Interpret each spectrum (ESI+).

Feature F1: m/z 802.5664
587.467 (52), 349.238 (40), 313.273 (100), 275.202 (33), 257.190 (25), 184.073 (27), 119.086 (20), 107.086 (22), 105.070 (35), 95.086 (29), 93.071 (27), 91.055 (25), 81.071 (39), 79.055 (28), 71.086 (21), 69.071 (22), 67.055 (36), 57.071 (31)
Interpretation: Small ions: 119.086 C9H11+, 107.086 C8H11+, 105.070 C8H9+, 95.086 C7H11+, 91.055 C7H7+. Possible markers: 91.055 (benzyl or tropylium). Collision energy 27.5.

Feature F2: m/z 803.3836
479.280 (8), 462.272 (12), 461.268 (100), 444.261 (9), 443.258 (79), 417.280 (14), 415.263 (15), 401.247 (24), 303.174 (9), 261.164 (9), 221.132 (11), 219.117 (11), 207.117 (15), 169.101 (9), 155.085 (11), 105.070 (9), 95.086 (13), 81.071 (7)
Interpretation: Small ions: 169.101 C13H13+, 155.085 C12H11+, 105.070 C8H9+, 95.086 C7H11+, 81.071 C6H9+. Collision energy 27.5.

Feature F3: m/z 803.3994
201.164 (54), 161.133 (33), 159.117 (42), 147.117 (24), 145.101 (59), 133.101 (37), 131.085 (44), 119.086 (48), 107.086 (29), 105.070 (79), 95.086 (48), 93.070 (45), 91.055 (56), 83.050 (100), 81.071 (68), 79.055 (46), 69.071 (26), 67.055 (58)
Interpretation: Small ions: 161.133 C12H17+, 159.117 C12H15+, 147.117 C11H15+, 145.101 C11H13+, 133.101 C10H13+, 131.085 C10H11+, 119.086 C9H11+, 107.086 C8H11+, 105.070 C8H9+, 95.086 C7H11+, 93.070 C7H9+, 91.055 C7H7+, 81.071 C6H9+, 79.055 C6H7+. Possible markers: 91.055 (benzyl or tropylium). Collision energy 27.5.

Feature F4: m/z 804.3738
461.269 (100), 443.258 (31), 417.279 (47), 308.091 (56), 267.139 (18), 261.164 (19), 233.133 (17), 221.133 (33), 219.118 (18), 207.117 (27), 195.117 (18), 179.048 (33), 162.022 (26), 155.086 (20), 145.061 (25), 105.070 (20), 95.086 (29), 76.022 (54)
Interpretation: Small ions: 155.086 C12H11+, 145.061 C5H9N2O3+, 105.070 C8H9+, 95.086 C7H11+. Collision energy 27.5.

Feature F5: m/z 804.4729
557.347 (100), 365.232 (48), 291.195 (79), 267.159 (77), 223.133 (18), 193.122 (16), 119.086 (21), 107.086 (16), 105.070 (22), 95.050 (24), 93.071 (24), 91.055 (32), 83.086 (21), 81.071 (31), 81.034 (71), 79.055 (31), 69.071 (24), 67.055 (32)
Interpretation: Small ions: 119.086 C9H11+, 107.086 C8H11+, 105.070 C8H9+, 95.050 C6H7O+, 93.071 C7H9+, 91.055 C7H7+, 81.071 C6H9+. Possible markers: 91.055 (benzyl or tropylium). Collision energy 27.5.

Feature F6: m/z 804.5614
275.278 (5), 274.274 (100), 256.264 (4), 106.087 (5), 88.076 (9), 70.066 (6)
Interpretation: Small ions: 106.087 C4H12NO2+, 88.076 C4H10NO+. Collision energy 27.5.

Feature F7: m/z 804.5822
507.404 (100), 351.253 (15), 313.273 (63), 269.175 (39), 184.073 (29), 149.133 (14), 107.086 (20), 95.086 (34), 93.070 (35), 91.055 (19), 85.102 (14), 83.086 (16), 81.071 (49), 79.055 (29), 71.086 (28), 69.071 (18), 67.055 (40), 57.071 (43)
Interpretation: Small ions: 149.133 C11H17+, 107.086 C8H11+, 95.086 C7H11+, 93.070 C7H9+, 91.055 C7H7+, 85.102 C6H13+, 81.071 C6H9+. Possible markers: 91.055 (benzyl or tropylium). Collision energy 27.5.

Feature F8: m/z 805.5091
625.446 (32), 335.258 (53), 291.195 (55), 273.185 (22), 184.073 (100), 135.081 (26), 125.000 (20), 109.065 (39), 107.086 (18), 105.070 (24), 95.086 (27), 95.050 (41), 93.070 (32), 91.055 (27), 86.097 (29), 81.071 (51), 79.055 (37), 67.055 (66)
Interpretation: Neutral losses: C6H12O6 to 625.446. Small ions: 135.081 C9H11O+, 109.065 C7H9O+, 107.086 C8H11+, 105.070 C8H9+, 95.086 C7H11+, 95.050 C6H7O+, 93.070 C7H9+, 91.055 C7H7+, 86.097 C5H12N+. Possible markers: 91.055 (benzyl or tropylium). Collision energy 27.5.

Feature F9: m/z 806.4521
285.170 (34, C15H25O5+), 211.133 (57, C12H19O3+), 193.122 (51, C12H17O2+), 119.086 (43, C9H11+), 107.086 (31, C8H11+), 105.070 (55, C8H9+), 97.065 (48, C6H9O+), 95.086 (40, C7H11+), 95.050 (49, C6H7O+), 93.070 (67, C7H9+), 91.055 (90, C7H7+), 83.050 (31, C5H7O+), 81.071 (85, C6H9+), 81.034 (77, C5H5O+), 79.055 (84, C6H7+), 69.071 (52, C5H9+), 67.055 (100, C5H7+), 57.034 (31, C3H5O+)
Interpretation: Tentative composition C39H68NO16+. Collision energy 27.5.

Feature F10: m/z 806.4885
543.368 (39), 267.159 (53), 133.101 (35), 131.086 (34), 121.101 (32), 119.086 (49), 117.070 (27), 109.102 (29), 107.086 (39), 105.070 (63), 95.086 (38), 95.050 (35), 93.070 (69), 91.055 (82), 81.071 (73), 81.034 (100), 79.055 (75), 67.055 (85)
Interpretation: Small ions: 133.101 C10H13+, 131.086 C10H11+, 121.101 C9H13+, 119.086 C9H11+, 117.070 C9H9+, 109.102 C8H13+, 107.086 C8H11+, 105.070 C8H9+, 95.086 C7H11+, 95.050 C6H7O+, 93.070 C7H9+, 91.055 C7H7+. Possible markers: 91.055 (benzyl or tropylium). Collision energy 27.5.

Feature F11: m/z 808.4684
285.169 (32), 267.159 (27, C15H23O4+), 211.133 (42, C12H19O3+), 193.122 (39, C12H17O2+), 119.086 (36, C9H11+), 109.102 (39, C8H13+), 107.086 (29, C8H11+), 105.070 (53, C8H9+), 95.086 (45, C7H11+), 95.050 (33, C6H7O+), 93.070 (56, C7H9+), 91.055 (79, C7H7+), 83.086 (30, C6H11+), 81.071 (76, C6H9+), 81.034 (63, C5H5O+), 79.055 (65, C6H7+), 69.071 (45, C5H9+), 67.055 (100, C5H7+)
Interpretation: Tentative composition C39H70NO16+. Collision energy 27.5.

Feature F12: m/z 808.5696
184.073 (100, C5H15NO4P+), 125.000 (18, C2H6O4P+), 86.097 (28, C5H12N+), 60.082 (6, C3H10N+)
Interpretation: [M+H]+ of C42H82NO11P; a weak lead is CCCCCCCCCCCCCCCC(=O)OCC(COP(=O)([O-])OCC[N+](C)(C)C)OC(=O)CCCCCCCC1OOC(CCCCCCCC)O1 or something close to it. Likely class: Glycerophospholipids. Collision energy 27.5.
Possible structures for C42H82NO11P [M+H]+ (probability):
CCCCCCCCCCCCCCCC(=O)OCC(COP(=O)([O-])OCC[N+](C)(C)C)OC(=O)CCCCCCCC1OOC(CCCCCCCC)O1, p=33%
not listed, p=67%

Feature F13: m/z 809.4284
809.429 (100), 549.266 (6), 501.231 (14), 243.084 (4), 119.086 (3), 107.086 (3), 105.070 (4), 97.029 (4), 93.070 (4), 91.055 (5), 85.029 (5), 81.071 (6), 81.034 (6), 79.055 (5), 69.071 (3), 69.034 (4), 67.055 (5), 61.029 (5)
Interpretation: Small ions: 119.086 C9H11+, 107.086 C8H11+, 105.070 C8H9+, 97.029 C5H5O2+, 93.070 C7H9+, 91.055 C7H7+, 79.055 C6H7+. Possible markers: 91.055 (benzyl or tropylium). Collision energy 27.5.

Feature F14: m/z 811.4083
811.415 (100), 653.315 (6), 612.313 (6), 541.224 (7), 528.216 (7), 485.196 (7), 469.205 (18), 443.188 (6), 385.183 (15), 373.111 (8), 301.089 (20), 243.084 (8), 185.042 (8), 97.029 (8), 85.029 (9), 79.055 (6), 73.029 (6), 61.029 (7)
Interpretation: Small ions: 97.029 C5H5O2+, 85.029 C4H5O2+. Collision energy 27.5.

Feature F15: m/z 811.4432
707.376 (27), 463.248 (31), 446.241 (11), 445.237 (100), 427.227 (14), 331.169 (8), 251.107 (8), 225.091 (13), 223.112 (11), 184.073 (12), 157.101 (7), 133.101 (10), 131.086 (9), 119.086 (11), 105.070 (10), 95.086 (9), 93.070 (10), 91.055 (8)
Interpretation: Small ions: 157.101 C12H13+, 133.101 C10H13+, 131.086 C10H11+, 119.086 C9H11+, 105.070 C8H9+, 95.086 C7H11+, 93.070 C7H9+, 91.055 C7H7+. Collision energy 27.5.

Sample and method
Study organism: Schisandra chinensis
Acquired on: Q Exactive
Title: Reference metabolome of Schisandra chinensis, several tissues, redundant spectra removed
